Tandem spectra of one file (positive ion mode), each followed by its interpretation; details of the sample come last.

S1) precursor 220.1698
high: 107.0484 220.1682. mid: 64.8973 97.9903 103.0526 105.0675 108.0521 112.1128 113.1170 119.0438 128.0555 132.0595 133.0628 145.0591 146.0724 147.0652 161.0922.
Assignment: [M+H]+ of C14H21NO; best candidate, uncertain: Preclamol, CCCN1CCCC(c2cccc(O)c2)C1. Elutes at 2.9 min.

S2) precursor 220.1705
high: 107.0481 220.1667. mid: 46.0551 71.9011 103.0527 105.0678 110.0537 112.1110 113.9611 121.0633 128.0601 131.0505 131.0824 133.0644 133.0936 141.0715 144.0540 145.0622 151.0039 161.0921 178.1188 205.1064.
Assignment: [M+H]+ of C14H21NO; best candidate, uncertain: Preclamol, CCCN1CCCC(c2cccc(O)c2)C1. Elutes at 3.0 min.

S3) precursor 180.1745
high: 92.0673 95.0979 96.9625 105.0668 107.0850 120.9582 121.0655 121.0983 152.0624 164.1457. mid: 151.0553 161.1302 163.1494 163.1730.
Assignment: Composition C12H22N+; not identified further. Some main peaks are unassigned, so the spectrum may be mixed. Elutes at 3.0 min.

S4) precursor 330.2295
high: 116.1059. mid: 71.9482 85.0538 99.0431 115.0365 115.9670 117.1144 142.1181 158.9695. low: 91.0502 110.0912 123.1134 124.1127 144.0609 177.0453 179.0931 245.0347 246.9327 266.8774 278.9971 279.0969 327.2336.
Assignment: Likely formula C17H31NO5 ([M+H]+, ion C17H32NO5+). A better scan would help confirm this. (p = 0.81). Elutes at 3.1 min.
Peak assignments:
  99.0431 C5H7O2+
  116.1059 C6H14NO+
  124.1127 C8H14N+

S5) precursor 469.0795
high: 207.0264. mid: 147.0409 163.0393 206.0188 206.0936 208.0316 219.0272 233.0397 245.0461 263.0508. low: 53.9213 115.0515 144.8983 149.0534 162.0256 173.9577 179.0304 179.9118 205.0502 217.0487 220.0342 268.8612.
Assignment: [M+H]+ of C23H16O11; best candidate, uncertain: cromolyn, O=C(O)c1cc(=O)c2c(OCC(O)COc3cccc4oc(C(=O)O)cc(=O)c34)cccc2o1. Class: Benzopyrans. (p = 0.57). Elutes at 3.1 min.
Candidates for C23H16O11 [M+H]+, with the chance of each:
  cromolyn, O=C(O)c1cc(=O)c2c(OCC(O)COc3cccc4oc(C(=O)O)cc(=O)c34)cccc2o1, p=0.57
  O=C(O)c1cc(=O)c2c(OCC(O)COc3cccc4c(=O)cc(C(=O)O)oc34)cccc2o1, p=0.07
  O=C(O)c1cc(=O)c2cc(OCC(O)COc3cccc4oc(C(=O)O)cc(=O)c34)ccc2o1, p=0.07
  O=C(O)c1cc(=O)c2ccc(OCC(O)COc3ccc4c(=O)cc(C(=O)O)oc4c3)cc2o1, p=0.05
  none of these, p=0.24
Peak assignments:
  163.0393 C9H7O3+
  205.0502 C11H9O4+
  207.0264 C10H7O5+
  217.0487 C12H9O4+
  219.0272 C11H7O5+
  245.0461 C13H9O5+

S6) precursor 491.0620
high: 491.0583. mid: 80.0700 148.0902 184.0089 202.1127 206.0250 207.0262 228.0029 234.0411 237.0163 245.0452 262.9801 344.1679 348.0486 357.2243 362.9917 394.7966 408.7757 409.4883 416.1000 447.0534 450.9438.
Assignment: Composition C23H16NaO11+; not identified further. This ion alone may not settle the call. Some main peaks are unassigned, so the spectrum may be mixed. Elutes at 3.1 min.

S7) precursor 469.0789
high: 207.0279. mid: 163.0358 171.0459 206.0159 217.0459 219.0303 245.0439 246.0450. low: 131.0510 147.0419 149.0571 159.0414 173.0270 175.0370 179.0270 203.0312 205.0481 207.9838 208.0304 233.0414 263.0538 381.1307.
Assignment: [M+H]+ of C23H16O11; probably cromolyn, O=C(O)c1cc(=O)c2c(OCC(O)COc3cccc4oc(C(=O)O)cc(=O)c34)cccc2o1 or a near isomer. (p = 0.84). Elutes at 3.1 min.
Peak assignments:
  147.0419 C9H7O2+
  175.0370 C10H7O3+
  203.0312 C11H7O4+
  205.0481 C11H9O4+
  207.0279 C10H7O5+
  219.0303 C11H7O5+
  233.0414 C12H9O5+
  245.0439 C13H9O5+
  263.0538 C13H11O6+

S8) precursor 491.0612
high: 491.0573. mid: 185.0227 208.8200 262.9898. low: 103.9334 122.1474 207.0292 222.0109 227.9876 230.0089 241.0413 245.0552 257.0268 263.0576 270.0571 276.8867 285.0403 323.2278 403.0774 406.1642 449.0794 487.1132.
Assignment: Composition C23H16NaO11+; not identified further. This ion alone may not settle the call. Elutes at 3.1 min.

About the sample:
Acquired on: maXis
Study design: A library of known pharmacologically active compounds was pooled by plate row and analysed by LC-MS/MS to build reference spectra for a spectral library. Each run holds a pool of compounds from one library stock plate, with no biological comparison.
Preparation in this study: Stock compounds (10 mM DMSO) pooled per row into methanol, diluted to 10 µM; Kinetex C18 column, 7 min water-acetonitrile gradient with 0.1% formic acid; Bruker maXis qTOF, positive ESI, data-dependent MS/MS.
Extract: methanol
Run type: standard
Dose: 10 µM
Study: NIH Pharmacologically Active Library
